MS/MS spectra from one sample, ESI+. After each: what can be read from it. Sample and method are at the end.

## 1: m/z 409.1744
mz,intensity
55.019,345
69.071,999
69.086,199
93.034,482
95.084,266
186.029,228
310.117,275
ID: Best ion formula, uncertain: C23H25N2O5+. A better scan would help confirm this. Retention 1.0 min.
Peaks: 93.034 = C6H5O+; 69.071 = C5H9+

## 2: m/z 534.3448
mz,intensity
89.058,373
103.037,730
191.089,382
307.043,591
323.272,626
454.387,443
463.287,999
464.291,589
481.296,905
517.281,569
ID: Best ion formula, uncertain: C27H52NO7S+. A better scan would help confirm this. Retention 1.0 min.
Peaks: 481.296 = C27H45O5S+ (2 H2O + NH3 lost); 463.287 = C27H43O4S+ (H9NO3 lost); 454.387 = C27H52NO4+ (SO3 lost); 323.272 = C24H35+; 191.089 = C12H15S+

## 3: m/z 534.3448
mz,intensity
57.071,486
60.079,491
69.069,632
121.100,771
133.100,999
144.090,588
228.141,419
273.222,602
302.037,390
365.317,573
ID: Best ion formula, uncertain: C27H52NO7S+. A better scan would help confirm this. Retention 1.0 min.

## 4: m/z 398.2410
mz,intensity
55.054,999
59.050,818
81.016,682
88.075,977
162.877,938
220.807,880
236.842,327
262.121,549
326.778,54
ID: Ion formula C21H33N3NaO3+; adduct and structure open. This ion alone may not settle the call. Retention 1.1 min.

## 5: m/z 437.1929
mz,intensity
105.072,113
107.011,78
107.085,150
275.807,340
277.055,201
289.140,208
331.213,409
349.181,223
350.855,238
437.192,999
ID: Small ions: 107.085 C8H11+. No formula scored well. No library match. Retention 1.2 min.

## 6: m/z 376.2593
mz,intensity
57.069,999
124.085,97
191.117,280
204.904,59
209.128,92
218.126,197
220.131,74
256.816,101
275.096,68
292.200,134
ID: Tentatively CC(C)(C)C(=O)Nc1cc(NC(=O)C(C)(C)C)cc(NC(=O)C(C)(C)C)c1 (C21H33N3O3, [M+H]+). A better scan would help confirm this. Retention 1.2 min.
Peaks: 209.128 = C11H17N2O2+ (C10H17NO lost); 191.117 = C11H15N2O+ (C10H19NO2 lost); 57.069 = C4H9+
Candidates for C21H33N3O3 [M+H]+, with the chance of each: CC(C)(C)C(=O)Nc1cc(NC(=O)C(C)(C)C)cc(NC(=O)C(C)(C)C)c1: 66%; none of these: 34%

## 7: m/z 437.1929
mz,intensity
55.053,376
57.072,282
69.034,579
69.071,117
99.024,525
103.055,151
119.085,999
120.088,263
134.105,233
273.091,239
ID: Best ion formula, uncertain: C24H30NaO6+. Retention 1.2 min.

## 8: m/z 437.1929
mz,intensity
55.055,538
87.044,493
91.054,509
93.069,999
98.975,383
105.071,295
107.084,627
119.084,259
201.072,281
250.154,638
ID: Best ion formula, uncertain: C24H30NaO6+. A better scan would help confirm this. Retention 1.2 min.
Peaks: 201.072 = C7H14NaO5+; 93.069 = C7H9+; 91.054 = C7H7+; 87.044 = C4H7O2+; 55.055 = C4H7+

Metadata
Sample origin: Tunicata
Instrument: 6545 Q-TOF LC/MS
Preparation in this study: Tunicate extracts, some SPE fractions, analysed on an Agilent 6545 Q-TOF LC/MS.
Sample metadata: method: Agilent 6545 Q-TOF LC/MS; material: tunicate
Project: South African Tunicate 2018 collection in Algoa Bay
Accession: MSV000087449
